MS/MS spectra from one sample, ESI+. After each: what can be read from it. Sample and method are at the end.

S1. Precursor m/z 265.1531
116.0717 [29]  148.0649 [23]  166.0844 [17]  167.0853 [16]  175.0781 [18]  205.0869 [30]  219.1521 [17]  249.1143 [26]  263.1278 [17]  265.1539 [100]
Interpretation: Ion formula probably C14H21N2O3+. This scan alone may not settle the call. It comes off at 131 s.

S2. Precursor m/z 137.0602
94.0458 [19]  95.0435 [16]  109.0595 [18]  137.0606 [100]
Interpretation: Ion formula probably C8H9O2+. Possibly formed in the source. It comes off at 130 s.

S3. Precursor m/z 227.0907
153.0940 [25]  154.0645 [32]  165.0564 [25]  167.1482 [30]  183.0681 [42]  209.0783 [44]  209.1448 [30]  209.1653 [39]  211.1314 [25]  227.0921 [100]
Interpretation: Ion formula probably C11H15O5+. This scan alone may not settle the call. Some main peaks are unassigned, so the spectrum may be mixed. It comes off at 135 s.

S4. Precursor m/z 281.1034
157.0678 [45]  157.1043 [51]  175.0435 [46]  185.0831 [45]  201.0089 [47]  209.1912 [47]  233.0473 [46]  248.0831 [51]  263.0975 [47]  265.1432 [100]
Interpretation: Ion formula probably C14H17O6+. This scan alone may not settle the call. Some main peaks are unassigned, so the spectrum may be mixed. It comes off at 137 s.

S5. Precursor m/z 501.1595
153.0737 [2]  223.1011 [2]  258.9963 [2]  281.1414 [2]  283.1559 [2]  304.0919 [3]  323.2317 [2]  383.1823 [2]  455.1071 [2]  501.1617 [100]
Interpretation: Ion formula probably C20H30NaO13+. This scan alone may not settle the call. It comes off at 134 s.

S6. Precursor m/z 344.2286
88.0723 [9]  133.0870 [12] [C6H13O3+]  176.1009 [10]  177.1136 [12]  187.1130 [20] [C13H15O+]  214.1168 [16]  215.0993 [23]  327.2032 [100] [C14H31O8+]  328.2049 [25]  344.2253 [15] [precursor]
Interpretation: Tentatively heptaethylene glycol, OCCOCCOCCOCCOCCOCCOCCO (C14H30O8, [M+NH4]+). This scan alone may not settle the call. It comes off at 138 s.
Chance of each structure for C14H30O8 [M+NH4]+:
- heptaethylene glycol, OCCOCCOCCOCCOCCOCCOCCO 0.56
- something else 0.44

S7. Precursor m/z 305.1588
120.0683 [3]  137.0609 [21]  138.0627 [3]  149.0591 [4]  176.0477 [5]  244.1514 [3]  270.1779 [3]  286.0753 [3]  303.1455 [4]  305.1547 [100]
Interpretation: Ion formula C12H26NaO7+; adduct and structure open. This ion alone may not settle the call. It comes off at 127 s.

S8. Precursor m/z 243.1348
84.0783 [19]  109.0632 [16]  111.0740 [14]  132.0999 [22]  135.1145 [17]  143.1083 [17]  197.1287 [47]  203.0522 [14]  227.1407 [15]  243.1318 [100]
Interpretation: Ion formula C11H19N2O4+; adduct and structure open. This scan alone may not settle the call. It comes off at 143 s.

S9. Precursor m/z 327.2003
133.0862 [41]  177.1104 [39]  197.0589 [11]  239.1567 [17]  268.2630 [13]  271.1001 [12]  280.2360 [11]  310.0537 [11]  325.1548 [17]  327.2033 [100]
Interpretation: Tentatively heptaethylene glycol, OCCOCCOCCOCCOCCOCCOCCO (C14H30O8, [M+H]+). It comes off at 139 s.

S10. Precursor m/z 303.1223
137.0589 [100] [C8H9O2+]  138.0656 [5]  151.0379 [9] [C8H7O3+]  159.0955 [6]  171.1180 [6] [C13H15+]  188.0744 [6]  193.1855 [8]  220.2227 [6]  273.1038 [6]  284.1985 [6]
Interpretation: Ion C17H19O5+, likely [M+H]+ of C17H18O5; structure open. It comes off at 129 s.

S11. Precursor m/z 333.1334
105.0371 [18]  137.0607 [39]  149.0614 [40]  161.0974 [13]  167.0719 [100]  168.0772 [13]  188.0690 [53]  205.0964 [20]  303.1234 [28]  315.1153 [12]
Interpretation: Ion formula C18H21O6+; adduct and structure open. This scan alone may not settle the call. Some main peaks are unassigned, so the spectrum may be mixed. It comes off at 136 s.

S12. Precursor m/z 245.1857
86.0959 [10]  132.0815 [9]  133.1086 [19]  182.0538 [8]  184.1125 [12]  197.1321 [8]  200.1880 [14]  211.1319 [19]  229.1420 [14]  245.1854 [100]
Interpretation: Ion formula C12H25N2O3+; adduct and structure open. This scan alone may not settle the call. It comes off at 134 s.

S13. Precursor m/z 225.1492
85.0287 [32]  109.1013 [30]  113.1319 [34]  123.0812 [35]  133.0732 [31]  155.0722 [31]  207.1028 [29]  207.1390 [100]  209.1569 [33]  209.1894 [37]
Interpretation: Ion formula probably C13H21O3+. It comes off at 142 s.

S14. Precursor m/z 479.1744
167.0661 [20]  185.0830 [100]  194.0595 [24]  209.0810 [85] [C11H13O4+]  227.0914 [77] [C11H15O5+]  251.0915 [40] [C13H15O5+]  281.1010 [73] [C14H17O6+]  299.1144 [28] [C14H19O7+]  311.1125 [21] [C15H19O7+]  317.1198 [33]
Interpretation: Ion formula C20H31O13+; adduct and structure open. It comes off at 136 s.

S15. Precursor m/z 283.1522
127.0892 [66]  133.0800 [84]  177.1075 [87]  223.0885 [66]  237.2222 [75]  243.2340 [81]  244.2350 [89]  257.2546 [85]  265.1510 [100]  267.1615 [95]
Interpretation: No confident match or formula. It comes off at 126 s.

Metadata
Organism: Homo sapiens
MS platform: maXis
Preparation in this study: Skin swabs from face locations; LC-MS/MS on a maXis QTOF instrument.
Time: day 14, 24 hours after use
Material: facial skin swab
Treatment: Colgate facial cleanser
Dataset: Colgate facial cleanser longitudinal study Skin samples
Tags: Facial cleanser, skin, temporal
